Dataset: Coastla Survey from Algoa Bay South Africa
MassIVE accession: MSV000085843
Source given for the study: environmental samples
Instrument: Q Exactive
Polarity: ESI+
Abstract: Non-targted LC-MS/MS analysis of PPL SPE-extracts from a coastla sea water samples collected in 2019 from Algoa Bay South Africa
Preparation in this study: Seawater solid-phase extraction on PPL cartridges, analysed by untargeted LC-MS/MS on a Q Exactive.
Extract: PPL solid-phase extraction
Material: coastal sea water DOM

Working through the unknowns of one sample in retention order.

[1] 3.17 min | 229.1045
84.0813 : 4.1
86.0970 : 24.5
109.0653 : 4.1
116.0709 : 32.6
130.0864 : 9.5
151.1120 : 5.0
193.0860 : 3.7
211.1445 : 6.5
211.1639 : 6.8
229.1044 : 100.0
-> No annotation.

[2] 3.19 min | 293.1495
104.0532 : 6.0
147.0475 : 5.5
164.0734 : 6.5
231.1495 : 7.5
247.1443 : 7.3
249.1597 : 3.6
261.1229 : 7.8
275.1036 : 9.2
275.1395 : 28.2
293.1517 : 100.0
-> Losses from the precursor: H2O to 275.1395, CH4O to 261.1229, CO2 to 249.1597, CH2O2 to 247.1443.

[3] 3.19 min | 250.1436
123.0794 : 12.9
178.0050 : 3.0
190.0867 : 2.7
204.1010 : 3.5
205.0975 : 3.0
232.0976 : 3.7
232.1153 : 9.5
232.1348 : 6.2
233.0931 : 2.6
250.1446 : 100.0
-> Tentative composition C14H20NO3+.

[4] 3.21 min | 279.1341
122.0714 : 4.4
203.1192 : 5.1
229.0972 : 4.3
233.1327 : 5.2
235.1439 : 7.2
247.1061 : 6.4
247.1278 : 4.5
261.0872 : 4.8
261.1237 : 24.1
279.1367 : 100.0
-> Losses from the precursor: H2O to 261.1237, CO2 to 235.1439. Formula candidates: C14H19N2O4+ (score 0.87, explains 51%). Top candidate: [M+H]+ of C14H18N2O4. Under C14H19N2O4+: peaks explained: 261.1237 C14H17N2O3+, 235.1439 C13H19N2O2+, 229.0972 C13H13N2O2+.

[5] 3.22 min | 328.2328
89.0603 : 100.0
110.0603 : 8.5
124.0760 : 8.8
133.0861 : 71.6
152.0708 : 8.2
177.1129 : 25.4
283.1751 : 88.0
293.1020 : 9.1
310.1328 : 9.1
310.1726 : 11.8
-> [M+NH4]+ of C14H30O7; best candidate, uncertain: CCOCCOCCOCCOCCOCCOCCO. Likely class: Organooxygen compounds. Confidence 0.58.
Ranked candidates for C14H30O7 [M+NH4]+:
CCOCCOCCOCCOCCOCCOCCO, p=0.58
other, p=0.42
Peak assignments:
89.0603 C4H9O2+
152.0708 C8H10NO2+
177.1129 C8H17O4+
283.1751 C12H27O7+

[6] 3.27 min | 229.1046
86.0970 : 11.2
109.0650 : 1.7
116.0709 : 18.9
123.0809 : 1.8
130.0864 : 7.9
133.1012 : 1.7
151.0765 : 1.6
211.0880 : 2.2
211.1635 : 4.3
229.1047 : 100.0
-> Unknown.

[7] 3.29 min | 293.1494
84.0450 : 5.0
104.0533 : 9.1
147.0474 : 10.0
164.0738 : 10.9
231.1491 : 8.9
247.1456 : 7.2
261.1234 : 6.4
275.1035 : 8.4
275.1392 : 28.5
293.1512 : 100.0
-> Tentative composition C15H21N2O4+.

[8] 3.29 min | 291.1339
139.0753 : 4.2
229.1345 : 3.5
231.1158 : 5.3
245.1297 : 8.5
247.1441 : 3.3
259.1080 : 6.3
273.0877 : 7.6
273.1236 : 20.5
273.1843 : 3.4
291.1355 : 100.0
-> C15H19N2O4+; most likely C15H18N2O4 as [M+H]+. No structure assigned. Confidence 0.83.
Ranked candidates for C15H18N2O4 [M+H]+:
2-(butanoylamino)-3-(5-hydroxy-1H-indol-3-yl)propanoic acid, CCCC(=O)NC(Cc1c[nH]c2ccc(O)cc12)C(=O)O, p=0.06
Cc1[nH]c(C(=O)O)c(C)c1Cc1c(C)[nH]c(C(=O)O)c1C, p=0.06
other, p=0.88
Peak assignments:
139.0753 C8H11O2+
229.1345 C14H17N2O+
245.1297 C14H17N2O2+
247.1441 C14H19N2O2+
259.1080 C14H15N2O3+
273.1236 C15H17N2O3+
291.1355 precursor

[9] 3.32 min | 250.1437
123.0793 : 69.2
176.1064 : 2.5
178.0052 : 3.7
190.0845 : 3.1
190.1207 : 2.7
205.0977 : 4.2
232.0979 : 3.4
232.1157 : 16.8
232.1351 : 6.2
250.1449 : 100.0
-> Tentative composition C14H20NO3+.

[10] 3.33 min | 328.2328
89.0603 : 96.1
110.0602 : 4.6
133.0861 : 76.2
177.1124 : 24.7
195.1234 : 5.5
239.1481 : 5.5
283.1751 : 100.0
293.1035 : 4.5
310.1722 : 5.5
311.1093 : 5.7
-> [M+NH4]+ of C14H30O7; best candidate, uncertain: CCOCCOCCOCCOCCOCCOCCO. Likely class: Organooxygen compounds. Confidence 0.60.
Ranked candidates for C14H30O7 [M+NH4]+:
CCOCCOCCOCCOCCOCCOCCO, p=0.60
other, p=0.40
Peak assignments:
89.0603 C4H9O2+
177.1124 C8H17O4+
195.1234 C8H19O5+
283.1751 C12H27O7+

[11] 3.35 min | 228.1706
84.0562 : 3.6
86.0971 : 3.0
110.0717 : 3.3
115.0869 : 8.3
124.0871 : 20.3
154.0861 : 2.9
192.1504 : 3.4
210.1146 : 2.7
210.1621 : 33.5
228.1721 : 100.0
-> The ion is C11H22N3O2+. Confidence 0.91.
Peak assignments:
84.0562 C3H6N3+
86.0971 C5H12N+
110.0717 C5H8N3+
115.0869 C5H11N2O+
124.0871 C6H10N3+
154.0861 C8H12NO2+
192.1504 C11H18N3+
228.1721 precursor

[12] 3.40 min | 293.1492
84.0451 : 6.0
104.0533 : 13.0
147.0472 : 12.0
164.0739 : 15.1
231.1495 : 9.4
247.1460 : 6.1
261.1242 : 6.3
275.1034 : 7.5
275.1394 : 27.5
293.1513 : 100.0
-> Tentative composition C15H21N2O4+.

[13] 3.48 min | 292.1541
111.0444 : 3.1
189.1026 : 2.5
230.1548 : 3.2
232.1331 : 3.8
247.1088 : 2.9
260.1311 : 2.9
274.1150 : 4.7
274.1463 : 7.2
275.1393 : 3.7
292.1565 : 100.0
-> Losses from the precursor: C2H4O2 to 232.1331. Fragments with one fitting formula: 111.0444 C6H7O2+.

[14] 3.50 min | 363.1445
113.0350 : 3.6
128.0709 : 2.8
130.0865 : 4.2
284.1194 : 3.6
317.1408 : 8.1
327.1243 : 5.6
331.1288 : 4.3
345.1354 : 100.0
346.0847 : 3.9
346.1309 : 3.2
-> Losses from the precursor: H2O to 345.1354. Formula candidates: C20H19N4O3+ (score 0.49, explains 76%).

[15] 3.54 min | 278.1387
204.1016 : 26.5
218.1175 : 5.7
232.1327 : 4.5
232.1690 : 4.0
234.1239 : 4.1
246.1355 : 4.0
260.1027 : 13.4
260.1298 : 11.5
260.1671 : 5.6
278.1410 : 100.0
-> Losses from the precursor: CH2O2 to 232.1327, C2H4O2 to 218.1175.

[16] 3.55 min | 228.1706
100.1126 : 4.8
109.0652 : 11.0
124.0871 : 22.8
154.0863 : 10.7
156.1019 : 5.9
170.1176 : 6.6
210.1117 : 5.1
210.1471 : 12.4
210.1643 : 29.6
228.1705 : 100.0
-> The ion is C11H22N3O2+. Confidence 0.91.
Peak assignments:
100.1126 C6H14N+
109.0652 C7H9O+
124.0871 C6H10N3+
154.0863 C8H12NO2+
156.1019 C8H14NO2+
170.1176 C9H16NO2+
228.1705 precursor

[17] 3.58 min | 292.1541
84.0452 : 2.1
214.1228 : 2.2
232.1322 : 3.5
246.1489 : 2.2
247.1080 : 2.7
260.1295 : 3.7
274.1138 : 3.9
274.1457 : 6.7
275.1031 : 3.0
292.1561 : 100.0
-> C16H22NO4+; most likely C16H21NO4 as [M+H]+. No structure assigned. Confidence 0.77.
Ranked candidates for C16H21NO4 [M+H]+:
4-cyano-4-(3,4-dimethoxyphenyl)-5-methylhexanoic acid, COc1ccc(C(C#N)(CCC(=O)O)C(C)C)cc1OC, p=0.20
other, p=0.80
Peak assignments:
84.0452 C4H6NO+
214.1228 C14H16NO+
246.1489 C15H20NO2+
292.1561 precursor

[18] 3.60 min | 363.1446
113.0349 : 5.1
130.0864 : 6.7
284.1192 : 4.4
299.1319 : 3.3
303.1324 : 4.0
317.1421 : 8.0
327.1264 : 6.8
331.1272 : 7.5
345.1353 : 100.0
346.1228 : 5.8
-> Losses from the precursor: H2O to 345.1353. Formula candidates: C20H19N4O3+ (score 0.68, explains 60%). Top candidate: [M+H]+ of C20H18N4O3. Under C20H19N4O3+: main product ions: 345.1353 C20H17N4O2+, 284.1192 C19H14N3+, 130.0864 C6H12NO2+, 113.0349 C4H5N2O2+.

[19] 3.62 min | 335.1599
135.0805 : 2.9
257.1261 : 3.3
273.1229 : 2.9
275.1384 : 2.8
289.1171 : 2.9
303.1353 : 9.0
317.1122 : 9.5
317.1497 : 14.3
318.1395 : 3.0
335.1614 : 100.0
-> Tentative composition C17H23N2O5+. The call may need more than this one scan. Confidence 0.62.
Peak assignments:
257.1261 C12H19NO5+•
273.1229 C15H17N2O3+
275.1384 C15H19N2O3+
303.1353 C16H19N2O4+
317.1497 C17H21N2O4+
335.1614 precursor

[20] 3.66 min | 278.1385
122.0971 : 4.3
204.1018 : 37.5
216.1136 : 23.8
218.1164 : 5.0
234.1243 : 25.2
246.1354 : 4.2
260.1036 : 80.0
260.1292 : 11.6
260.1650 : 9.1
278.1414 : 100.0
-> Losses from the precursor: H2O to 260.1292. Fragments with one fitting formula: 122.0971 C8H12N+.

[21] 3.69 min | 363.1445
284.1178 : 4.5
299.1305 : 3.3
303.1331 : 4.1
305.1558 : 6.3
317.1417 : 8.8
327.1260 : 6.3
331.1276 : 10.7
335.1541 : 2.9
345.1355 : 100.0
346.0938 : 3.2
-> Losses from the precursor: H2O to 345.1355. Formula candidates: C20H19N4O3+ (score 0.35, explains 60%).

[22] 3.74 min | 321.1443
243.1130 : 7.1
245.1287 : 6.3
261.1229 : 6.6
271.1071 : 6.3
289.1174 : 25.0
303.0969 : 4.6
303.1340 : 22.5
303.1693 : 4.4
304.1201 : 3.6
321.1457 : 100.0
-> The ion is C16H21N2O5+. Confidence 1.00.
Peak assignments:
243.1130 C14H15N2O2+
245.1287 C14H17N2O2+
261.1229 C14H17N2O3+
271.1071 C15H15N2O3+
303.1340 C16H19N2O4+
321.1457 precursor

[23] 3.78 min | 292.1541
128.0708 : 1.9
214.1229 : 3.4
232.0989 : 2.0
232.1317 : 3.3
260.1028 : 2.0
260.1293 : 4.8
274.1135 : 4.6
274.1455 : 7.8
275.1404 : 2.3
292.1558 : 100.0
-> The ion is C16H22NO4+. Confidence 0.98.
Ranked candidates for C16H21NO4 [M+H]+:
4-cyano-4-(3,4-dimethoxyphenyl)-5-methylhexanoic acid, COc1ccc(C(C#N)(CCC(=O)O)C(C)C)cc1OC, p=0.13
other, p=0.87
Peak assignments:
128.0708 C6H10NO2+
214.1229 C14H16NO+
260.1293 C15H18NO3+
292.1558 precursor

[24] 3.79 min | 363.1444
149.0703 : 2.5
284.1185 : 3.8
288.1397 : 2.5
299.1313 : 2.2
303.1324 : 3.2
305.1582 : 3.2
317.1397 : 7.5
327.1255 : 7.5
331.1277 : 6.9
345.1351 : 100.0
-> Losses from the precursor: H2O to 345.1351. Formula candidates: C20H19N4O3+ (score 0.17, explains 64%).

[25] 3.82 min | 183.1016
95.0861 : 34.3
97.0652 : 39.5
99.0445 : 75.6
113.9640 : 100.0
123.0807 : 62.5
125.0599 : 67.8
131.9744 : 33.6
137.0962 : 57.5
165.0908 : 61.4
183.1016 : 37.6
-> C10H15O3+; most likely C10H14O3 as [M+H]+. No structure assigned. Confidence 0.83.
Peak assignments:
95.0861 C7H11+
97.0652 C6H9O+
99.0445 C5H7O2+
125.0599 C7H9O2+
137.0962 C9H13O+
165.0908 C10H13O2+
183.1016 precursor

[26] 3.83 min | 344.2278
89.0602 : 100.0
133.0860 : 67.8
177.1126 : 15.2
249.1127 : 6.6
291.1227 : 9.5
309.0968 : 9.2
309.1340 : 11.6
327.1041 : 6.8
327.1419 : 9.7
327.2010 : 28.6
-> Likely heptaethylene glycol, OCCOCCOCCOCCOCCOCCOCCO or a close isomer (C14H30O8, [M+NH4]+). Confidence 0.86.
Ranked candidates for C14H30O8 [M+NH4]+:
heptaethylene glycol, OCCOCCOCCOCCOCCOCCOCCO, p=0.14
other, p=0.86
Peak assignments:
89.0602 C4H9O2+
177.1126 C8H17O4+
327.2010 C14H31O8+

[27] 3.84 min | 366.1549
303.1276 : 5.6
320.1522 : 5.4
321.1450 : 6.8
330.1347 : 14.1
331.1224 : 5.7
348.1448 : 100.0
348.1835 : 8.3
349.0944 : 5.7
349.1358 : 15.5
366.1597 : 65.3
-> Losses from the precursor: H2O to 348.1448, 2 H2O to 330.1347. Formula candidates: C18H24NO7+ (score 0.91, explains 47%). Top candidate: [M+H]+ of C18H23NO7. Under C18H24NO7+: fragments: 348.1448 C18H22NO6+, 330.1347 C18H20NO5+.

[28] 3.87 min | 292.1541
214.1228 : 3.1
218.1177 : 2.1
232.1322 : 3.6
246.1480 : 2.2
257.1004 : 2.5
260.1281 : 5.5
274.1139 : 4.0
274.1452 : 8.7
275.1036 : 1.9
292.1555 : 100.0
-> The ion is C16H22NO4+. Confidence 0.97.
Ranked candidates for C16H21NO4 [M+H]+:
O=C1CC2CC3C(=O)C4(O)N5CCCC13C4(C2)C(O)CC5, p=0.06
C=CC1(C)CC2(O)NC(=O)C(C)=C2CC1C(=C)C(=O)OC, p=0.05
Obscurolide A4, COCc1ccc(NC2CC(=O)OC2C=CC(C)O)cc1, p=0.03
other, p=0.86
Peak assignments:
214.1228 C14H16NO+
218.1177 C13H16NO2+
260.1281 C15H18NO3+
292.1555 precursor

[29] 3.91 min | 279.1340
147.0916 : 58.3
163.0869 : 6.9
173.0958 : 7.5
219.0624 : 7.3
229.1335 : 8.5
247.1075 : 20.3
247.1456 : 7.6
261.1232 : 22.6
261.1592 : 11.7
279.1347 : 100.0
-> C14H19N2O4+; most likely C14H18N2O4 as [M+H]+. No structure assigned. Confidence 0.75.
Peak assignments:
147.0916 C9H11N2+
163.0869 C9H11N2O+
247.1075 C13H15N2O3+
261.1232 C14H17N2O3+
279.1347 precursor

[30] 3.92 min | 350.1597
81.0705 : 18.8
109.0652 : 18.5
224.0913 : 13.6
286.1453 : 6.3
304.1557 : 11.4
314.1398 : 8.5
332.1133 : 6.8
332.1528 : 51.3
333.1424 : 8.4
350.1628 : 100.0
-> Losses from the precursor: 2 H2O to 314.1398, CH2O2 to 304.1557, CH2O2 + H2O to 286.1453. Fragments with one fitting formula: 109.0652 C7H9O+, 81.0705 C6H9+.

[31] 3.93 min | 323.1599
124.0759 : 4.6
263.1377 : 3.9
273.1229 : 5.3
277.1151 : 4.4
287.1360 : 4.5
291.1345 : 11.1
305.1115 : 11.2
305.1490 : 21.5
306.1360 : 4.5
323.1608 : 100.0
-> C16H23N2O5+; most likely C16H22N2O5 as [M+H]+. No structure assigned. Confidence 0.72.
Peak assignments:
124.0759 C7H10NO+
273.1229 C15H17N2O3+
291.1345 C15H19N2O4+
305.1490 C16H21N2O4+
323.1608 precursor

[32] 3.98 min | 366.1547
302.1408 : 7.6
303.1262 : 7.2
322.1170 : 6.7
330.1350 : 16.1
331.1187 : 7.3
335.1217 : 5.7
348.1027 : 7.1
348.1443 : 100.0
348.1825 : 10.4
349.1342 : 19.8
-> Losses from the precursor: H2O to 348.1443, 2 H2O to 330.1350. Formula candidates: C18H24NO7+ (score 0.94, explains 57%). Top candidate: [M+H]+ of C18H23NO7. Under C18H24NO7+: main product ions: 348.1443 C18H22NO6+, 331.1187 C18H19O6+, 330.1350 C18H20NO5+.

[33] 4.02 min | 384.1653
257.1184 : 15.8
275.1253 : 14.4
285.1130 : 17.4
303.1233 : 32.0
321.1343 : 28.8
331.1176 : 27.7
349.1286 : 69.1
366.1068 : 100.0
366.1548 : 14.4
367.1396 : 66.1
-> Losses from the precursor: NH3 to 367.1396, H2O to 366.1548, H2O + NH3 to 349.1286.

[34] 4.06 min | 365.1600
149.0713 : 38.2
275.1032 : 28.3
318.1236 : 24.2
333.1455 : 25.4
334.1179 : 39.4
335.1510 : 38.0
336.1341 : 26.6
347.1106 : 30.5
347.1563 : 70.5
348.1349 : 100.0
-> Losses from the precursor: NH3 to 348.1349, CH2O to 335.1510, CH5N to 334.1179.
